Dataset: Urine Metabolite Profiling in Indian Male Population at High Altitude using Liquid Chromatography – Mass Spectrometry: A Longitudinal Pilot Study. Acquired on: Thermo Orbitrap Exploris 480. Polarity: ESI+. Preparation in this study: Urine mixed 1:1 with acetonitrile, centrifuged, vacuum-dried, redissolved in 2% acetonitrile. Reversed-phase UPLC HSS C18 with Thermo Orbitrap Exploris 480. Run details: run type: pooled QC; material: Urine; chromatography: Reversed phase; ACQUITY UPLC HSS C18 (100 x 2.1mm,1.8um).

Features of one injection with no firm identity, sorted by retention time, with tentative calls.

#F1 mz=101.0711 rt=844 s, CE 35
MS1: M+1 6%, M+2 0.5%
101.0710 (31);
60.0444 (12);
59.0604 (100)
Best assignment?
C4H9N2O+; most likely C4H8N2O as [M+H]+. No structure assigned. (p = 0.82).
Peak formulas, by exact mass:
  59.0604 C2H7N2+ (C2H2O lost)
  60.0444 C2H6NO+ (C2H3N lost)
  101.0710 C4H9N2O+ (precursor)
Chance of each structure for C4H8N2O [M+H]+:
  N-(1-aminoethylidene)acetamide, CC(=O)N=C(C)N (20%)
  N-(methyliminomethyl)acetamide, CN=CNC(C)=O (5%)
  not listed (75%)

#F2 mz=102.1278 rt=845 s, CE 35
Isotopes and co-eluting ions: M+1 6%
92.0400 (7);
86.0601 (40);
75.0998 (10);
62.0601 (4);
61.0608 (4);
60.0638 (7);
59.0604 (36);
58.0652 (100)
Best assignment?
[M+H]+ of C6H15N, probably Triethylamine, CCN(CC)CC. Class: Organonitrogen compounds. (p = 0.75).
Peak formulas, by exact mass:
  58.0652 C3H8N+ (C3H8 lost)
Chance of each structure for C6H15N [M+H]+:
  Triethylamine, CCN(CC)CC (75%)
  not listed (25%)

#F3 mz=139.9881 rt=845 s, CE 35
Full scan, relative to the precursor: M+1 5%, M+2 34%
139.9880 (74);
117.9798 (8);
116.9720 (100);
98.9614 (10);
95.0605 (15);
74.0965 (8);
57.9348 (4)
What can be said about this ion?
Likely nickel adduct ion: NiC4H6N2+. (p = 0.60)

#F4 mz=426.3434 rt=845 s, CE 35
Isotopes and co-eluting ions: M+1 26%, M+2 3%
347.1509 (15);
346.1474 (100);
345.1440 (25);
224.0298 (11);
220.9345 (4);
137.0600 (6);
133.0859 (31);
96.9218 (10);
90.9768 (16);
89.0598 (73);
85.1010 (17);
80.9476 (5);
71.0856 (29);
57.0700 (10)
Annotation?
The ion is C21H48NO7+. A better scan would help confirm this.

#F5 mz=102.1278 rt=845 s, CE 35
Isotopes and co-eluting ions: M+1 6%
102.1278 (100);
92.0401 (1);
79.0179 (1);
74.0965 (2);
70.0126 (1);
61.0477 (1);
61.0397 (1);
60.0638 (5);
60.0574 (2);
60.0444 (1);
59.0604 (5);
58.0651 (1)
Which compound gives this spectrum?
The ion is C6H16N+.

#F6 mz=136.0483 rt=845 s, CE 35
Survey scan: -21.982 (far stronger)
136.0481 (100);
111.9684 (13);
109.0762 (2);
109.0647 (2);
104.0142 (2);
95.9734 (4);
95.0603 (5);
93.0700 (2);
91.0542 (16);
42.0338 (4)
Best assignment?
The ion is C4H7N3NaO+. This ion alone may not settle the call.

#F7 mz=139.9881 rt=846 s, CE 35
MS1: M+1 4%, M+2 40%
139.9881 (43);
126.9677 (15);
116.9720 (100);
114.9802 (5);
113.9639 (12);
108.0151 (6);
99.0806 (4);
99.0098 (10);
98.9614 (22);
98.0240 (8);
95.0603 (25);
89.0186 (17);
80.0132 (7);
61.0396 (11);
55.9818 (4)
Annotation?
Fragments with one fitting formula: 80.0132 C4H2NO+.

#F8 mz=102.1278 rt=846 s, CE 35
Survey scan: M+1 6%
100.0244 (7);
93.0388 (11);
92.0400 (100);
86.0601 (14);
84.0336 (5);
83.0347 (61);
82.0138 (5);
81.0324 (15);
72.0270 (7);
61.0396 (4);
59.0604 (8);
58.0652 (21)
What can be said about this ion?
C6H16N+; most likely C6H15N as [M+H]+. No structure assigned. Some main peaks are unassigned, so the spectrum may be mixed.

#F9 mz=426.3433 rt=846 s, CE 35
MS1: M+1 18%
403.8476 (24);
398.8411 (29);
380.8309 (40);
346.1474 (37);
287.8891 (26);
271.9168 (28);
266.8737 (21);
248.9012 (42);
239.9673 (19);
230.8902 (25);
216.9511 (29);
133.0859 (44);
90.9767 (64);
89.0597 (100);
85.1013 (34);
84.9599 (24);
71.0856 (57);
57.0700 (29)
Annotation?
The ion is C21H48NO7+. A better scan would help confirm this. Some main peaks are unassigned, so the spectrum may be mixed.

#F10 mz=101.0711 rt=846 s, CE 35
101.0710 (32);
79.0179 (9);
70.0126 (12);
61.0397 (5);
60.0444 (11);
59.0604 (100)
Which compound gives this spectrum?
C4H9N2O+; most likely C4H8N2O as [M+H]+. No structure assigned. (p = 0.78) The spectrum may be mixed.
Peak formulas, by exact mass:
  59.0604 C2H7N2+ (C2H2O lost)
  60.0444 C2H6NO+ (C2H3N lost)
  101.0710 C4H9N2O+ (precursor)
Chance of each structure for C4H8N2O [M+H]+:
  N-(1-aminoethenyl)acetamide, C=C(N)NC(C)=O (19%)
  N-(methyliminomethyl)acetamide, CN=CNC(C)=O (7%)
  not listed (74%)

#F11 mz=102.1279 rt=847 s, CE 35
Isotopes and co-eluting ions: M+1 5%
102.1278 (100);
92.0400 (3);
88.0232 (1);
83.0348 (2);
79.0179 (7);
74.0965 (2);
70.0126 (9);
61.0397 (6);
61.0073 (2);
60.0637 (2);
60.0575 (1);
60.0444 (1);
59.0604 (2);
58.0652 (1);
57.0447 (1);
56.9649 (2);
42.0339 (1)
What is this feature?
Tentative composition C6H16N+.

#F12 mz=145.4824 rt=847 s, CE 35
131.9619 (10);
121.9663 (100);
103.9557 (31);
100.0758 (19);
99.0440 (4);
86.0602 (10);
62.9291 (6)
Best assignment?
Unassigned.

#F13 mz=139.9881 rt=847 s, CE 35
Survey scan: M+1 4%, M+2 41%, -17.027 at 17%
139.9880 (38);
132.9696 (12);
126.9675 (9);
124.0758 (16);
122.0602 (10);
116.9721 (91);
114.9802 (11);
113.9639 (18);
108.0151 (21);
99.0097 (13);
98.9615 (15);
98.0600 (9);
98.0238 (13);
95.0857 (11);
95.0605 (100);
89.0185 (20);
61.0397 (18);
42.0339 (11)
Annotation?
Unknown.

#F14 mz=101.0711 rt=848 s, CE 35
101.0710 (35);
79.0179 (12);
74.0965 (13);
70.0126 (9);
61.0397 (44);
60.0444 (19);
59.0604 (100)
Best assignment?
C4H9N2O+; most likely C4H8N2O as [M+H]+. No structure assigned. (p = 0.78) The spectrum may be mixed.
Peak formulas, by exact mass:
  59.0604 C2H7N2+ (C2H2O lost)
  60.0444 C2H6NO+ (C2H3N lost)
  101.0710 C4H9N2O+ (precursor)
Chance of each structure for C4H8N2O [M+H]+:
  N-(1-aminoethenyl)acetamide, C=C(N)NC(C)=O (19%)
  N-(methyliminomethyl)acetamide, CN=CNC(C)=O (7%)
  not listed (74%)

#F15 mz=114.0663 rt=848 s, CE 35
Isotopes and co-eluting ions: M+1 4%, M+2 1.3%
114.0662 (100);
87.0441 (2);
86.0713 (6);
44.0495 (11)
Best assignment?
C4H8N3O+; most likely C4H7N3O as [M+H]+. No structure assigned. (p = 0.78).
Peak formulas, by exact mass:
  44.0495 C2H6N+ (C2H2N2O lost)
  86.0713 C3H8N3+ (CO lost)
  114.0662 C4H8N3O+ (precursor)
Chance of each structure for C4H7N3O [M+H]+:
  Creatinine, CN1CC(=O)NC1=N (36%)
  not listed (64%)

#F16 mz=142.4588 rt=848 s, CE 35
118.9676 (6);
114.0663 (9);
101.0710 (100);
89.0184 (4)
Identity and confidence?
No confident match or formula.

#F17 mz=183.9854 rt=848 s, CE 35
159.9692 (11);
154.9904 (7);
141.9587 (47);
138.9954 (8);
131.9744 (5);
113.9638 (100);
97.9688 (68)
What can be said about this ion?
Reads as inorganic or metal-containing ion. (p = 0.80) The spectrum may be mixed.

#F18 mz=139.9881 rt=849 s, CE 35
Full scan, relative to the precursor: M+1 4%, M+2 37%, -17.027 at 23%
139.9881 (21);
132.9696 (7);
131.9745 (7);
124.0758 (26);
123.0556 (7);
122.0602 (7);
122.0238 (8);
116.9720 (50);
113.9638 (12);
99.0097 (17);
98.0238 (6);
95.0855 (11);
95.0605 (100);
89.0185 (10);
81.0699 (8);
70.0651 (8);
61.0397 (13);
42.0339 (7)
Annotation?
Not annotated.

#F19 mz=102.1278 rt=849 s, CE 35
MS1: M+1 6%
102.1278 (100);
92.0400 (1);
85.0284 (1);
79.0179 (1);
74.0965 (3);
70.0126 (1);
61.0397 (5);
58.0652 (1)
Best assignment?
The ion is C6H16N+.

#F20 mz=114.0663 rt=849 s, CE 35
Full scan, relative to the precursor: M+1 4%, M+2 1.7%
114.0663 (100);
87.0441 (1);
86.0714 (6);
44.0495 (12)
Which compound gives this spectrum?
C4H8N3O+; most likely C4H7N3O as [M+H]+. No structure assigned. (p = 0.78).
Peak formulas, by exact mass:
  44.0495 C2H6N+ (C2H2N2O lost)
  86.0714 C3H8N3+ (CO lost)
  114.0663 C4H8N3O+ (precursor)
Chance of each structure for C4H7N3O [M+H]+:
  Creatinine, CN1CC(=O)NC1=N (34%)
  not listed (66%)

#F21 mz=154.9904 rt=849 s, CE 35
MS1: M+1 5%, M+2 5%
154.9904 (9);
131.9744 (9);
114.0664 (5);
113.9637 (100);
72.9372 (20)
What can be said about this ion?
Reads as inorganic or metal-containing ion. (p = 0.80)

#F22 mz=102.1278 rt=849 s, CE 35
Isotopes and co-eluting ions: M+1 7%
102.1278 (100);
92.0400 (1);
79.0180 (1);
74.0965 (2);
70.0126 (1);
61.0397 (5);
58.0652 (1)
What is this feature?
The ion is C6H16N+.

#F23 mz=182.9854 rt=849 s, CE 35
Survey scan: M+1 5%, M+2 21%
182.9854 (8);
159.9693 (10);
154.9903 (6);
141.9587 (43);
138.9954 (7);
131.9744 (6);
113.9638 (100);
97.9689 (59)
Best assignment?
Reads as inorganic or metal-containing ion. (p = 0.80)

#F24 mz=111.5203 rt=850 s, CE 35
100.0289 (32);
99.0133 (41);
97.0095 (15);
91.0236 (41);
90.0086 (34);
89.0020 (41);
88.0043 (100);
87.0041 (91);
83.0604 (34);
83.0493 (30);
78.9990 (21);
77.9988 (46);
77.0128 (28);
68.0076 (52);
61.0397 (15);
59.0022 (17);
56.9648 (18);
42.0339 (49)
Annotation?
Not annotated. The spectrum may be mixed.

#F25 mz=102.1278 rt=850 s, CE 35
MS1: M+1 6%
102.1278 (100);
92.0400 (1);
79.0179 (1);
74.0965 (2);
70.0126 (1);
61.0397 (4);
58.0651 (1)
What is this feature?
The ion is C6H16N+.
